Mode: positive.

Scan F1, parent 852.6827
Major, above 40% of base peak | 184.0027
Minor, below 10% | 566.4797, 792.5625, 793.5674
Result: Ion C50H95NO7P+, likely [M+H]+ of C50H94NO7P; structure open. Likely class: Glycerophospholipids. A better scan would help confirm this. Retention time: 1435 s.

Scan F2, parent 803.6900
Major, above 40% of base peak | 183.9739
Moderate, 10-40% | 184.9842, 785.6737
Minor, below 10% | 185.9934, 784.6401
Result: Tentative composition C46H94N2O6P+. The selected precursor is its M+2 isotope peak. Retention time: 1435 s.

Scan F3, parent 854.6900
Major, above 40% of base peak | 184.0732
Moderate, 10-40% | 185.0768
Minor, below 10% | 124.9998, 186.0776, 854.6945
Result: Likely the lipid PC O-42:4 (C50H94NO7P, [M+H]+). The selected precursor is its M+2 isotope peak. Retention time: 1435 s.

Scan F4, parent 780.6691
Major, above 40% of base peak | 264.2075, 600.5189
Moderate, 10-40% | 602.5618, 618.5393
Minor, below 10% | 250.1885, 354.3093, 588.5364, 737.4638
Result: Ion C47H90NO7+, likely [M+H-H2O]+ of C47H91NO8; structure open. A better scan would help confirm this. Retention time: 1438 s.
Peak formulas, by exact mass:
- 602.5618 = C40H74O3+•
- 600.5189 = C35H70NO6+
- 264.2075 = C17H28O2+•

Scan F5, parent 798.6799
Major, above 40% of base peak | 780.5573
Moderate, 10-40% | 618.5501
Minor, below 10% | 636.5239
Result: The ion is C47H92NO8+. A better scan would help confirm this. Some main peaks are unassigned, so the spectrum may be mixed. Retention time: 1438 s.

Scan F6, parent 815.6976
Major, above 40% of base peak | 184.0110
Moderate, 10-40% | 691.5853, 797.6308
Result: Tentative composition C47H96N2O6P+. Retention time: 1440 s.

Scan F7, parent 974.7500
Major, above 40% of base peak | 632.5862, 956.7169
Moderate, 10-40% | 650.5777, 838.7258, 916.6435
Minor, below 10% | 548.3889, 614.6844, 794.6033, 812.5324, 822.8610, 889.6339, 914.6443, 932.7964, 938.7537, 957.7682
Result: Tentative composition C54H104NO13+. A better scan would help confirm this. Retention time: 1440 s.
Peak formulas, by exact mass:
- 956.7169 = C54H100O13+•

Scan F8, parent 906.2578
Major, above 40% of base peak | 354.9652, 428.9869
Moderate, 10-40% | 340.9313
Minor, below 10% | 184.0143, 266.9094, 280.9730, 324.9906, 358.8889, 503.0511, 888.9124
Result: Likely siloxane background ion. A better scan would help confirm this. Retention time: 1442 s.

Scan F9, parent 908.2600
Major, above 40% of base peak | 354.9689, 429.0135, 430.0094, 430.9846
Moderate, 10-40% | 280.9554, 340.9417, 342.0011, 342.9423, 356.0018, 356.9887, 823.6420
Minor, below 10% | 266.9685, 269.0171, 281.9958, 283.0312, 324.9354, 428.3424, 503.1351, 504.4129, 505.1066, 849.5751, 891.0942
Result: Likely siloxane background ion. A better scan would help confirm this. Retention time: 1443 s.

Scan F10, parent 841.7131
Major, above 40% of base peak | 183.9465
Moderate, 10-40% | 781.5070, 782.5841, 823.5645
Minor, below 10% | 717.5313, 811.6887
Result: Tentative composition C49H98N2O6P+. A better scan would help confirm this. Some main peaks are unassigned, so the spectrum may be mixed. Retention time: 1448 s.

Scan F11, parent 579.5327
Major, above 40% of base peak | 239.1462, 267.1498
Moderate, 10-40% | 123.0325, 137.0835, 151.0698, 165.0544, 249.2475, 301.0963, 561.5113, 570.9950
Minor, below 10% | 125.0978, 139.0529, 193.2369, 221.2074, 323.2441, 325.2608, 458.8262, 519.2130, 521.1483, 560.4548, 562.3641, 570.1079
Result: The ion is C37H71O4+. A better scan would help confirm this. Retention time: 1452 s.

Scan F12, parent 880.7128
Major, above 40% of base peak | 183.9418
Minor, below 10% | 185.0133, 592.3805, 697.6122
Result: Tentative composition C52H99NO7P+. A better scan would help confirm this. Some main peaks are unassigned, so the spectrum may be mixed. Retention time: 1454 s.

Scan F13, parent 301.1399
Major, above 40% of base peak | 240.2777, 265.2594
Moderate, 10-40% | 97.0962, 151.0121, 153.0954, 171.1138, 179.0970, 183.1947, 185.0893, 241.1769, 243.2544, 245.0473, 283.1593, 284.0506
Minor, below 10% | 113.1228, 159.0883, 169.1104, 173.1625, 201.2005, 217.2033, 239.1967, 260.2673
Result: The ion is C16H22NaO4+. Another ion of the same compound would help confirm this. Retention time: 1458 s.

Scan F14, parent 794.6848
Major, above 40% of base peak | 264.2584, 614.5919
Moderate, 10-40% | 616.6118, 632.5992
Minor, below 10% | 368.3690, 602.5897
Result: The ion is C48H92NO7+. A better scan would help confirm this. Retention time: 1463 s.

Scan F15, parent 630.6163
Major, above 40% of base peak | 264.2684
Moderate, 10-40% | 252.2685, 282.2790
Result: A weak lead: Cer 42:2;O2, C42H81NO3, [M+H-H2O]+. Retention time: 1463 s.
Peak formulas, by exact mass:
- 282.2790 = C18H36NO+
- 264.2684 = C18H34N+
- 252.2685 = C17H34N+

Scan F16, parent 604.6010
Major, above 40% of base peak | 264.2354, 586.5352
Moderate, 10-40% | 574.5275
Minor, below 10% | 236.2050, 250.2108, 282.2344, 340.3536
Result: The ion is C40H78NO2+. A better scan would help confirm this. Some main peaks are unassigned, so the spectrum may be mixed. Retention time: 1465 s.

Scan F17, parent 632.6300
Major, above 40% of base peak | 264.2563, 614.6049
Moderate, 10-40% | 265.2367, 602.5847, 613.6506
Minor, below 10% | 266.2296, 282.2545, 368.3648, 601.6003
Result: Likely inorganic or metal-containing ion. Retention time: 1466 s.

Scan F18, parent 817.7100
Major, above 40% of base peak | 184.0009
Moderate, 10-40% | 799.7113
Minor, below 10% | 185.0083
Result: Likely the lipid SM 42:0;O2 (C47H97N2O6P, [M+H]+). A better scan would help confirm this. Retention time: 1471 s.
Peak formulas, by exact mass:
- 184.0009 = C3H7NO6P+

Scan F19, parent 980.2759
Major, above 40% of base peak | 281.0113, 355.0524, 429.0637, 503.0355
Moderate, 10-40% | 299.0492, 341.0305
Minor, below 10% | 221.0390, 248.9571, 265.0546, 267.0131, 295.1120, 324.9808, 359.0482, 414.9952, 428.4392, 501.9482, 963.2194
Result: Likely siloxane background ion. A better scan would help confirm this. Retention time: 1474 s.

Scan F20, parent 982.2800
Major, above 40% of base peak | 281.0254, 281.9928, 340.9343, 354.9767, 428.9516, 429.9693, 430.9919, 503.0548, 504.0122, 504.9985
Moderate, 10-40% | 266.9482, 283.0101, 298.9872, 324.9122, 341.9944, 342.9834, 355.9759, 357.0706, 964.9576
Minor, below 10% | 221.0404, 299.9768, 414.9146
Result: Tentative composition C43H52NO25+. A better scan would help confirm this. Retention time: 1474 s.
Peak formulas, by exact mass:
- 430.9919 = C11H11O18+
- 354.9767 = C9H7O15+
- 341.9944 = C8H8NO14+
- 298.9872 = C7H7O13+
- 281.9928 = C3H8NO14+

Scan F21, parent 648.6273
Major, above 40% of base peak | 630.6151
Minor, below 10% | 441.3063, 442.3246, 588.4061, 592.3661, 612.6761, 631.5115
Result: Tentative composition C42H82NO3+. Retention time: 1476 s.

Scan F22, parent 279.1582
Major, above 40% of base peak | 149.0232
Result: Ion C16H23O4+, likely [M+H]+ of C16H22O4; structure open. Likely class: Benzene and substituted derivatives. Retention time: 1478 s.
Peak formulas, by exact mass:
- 149.0232 = C8H5O3+
Candidates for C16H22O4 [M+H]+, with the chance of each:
- 0.27 Dibutyl phthalate, CCCCOC(=O)c1ccccc1C(=O)OCCCC
- 0.08 Diisobutyl phthalate, CC(C)COC(=O)c1ccccc1C(=O)OCC(C)C
- 0.07 Octyl hydrogen phthalate, CCCCCCCCOC(=O)c1ccccc1C(=O)O
- 0.58 not listed

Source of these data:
Organism: Homo sapiens
Acquired on: LTQ Velos ETD
Study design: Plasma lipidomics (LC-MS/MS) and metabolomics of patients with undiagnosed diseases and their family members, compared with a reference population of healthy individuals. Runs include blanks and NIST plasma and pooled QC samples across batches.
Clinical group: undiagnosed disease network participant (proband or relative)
Method: LC-MS/MS lipidomics, positive mode
Material: blood plasma
Dataset: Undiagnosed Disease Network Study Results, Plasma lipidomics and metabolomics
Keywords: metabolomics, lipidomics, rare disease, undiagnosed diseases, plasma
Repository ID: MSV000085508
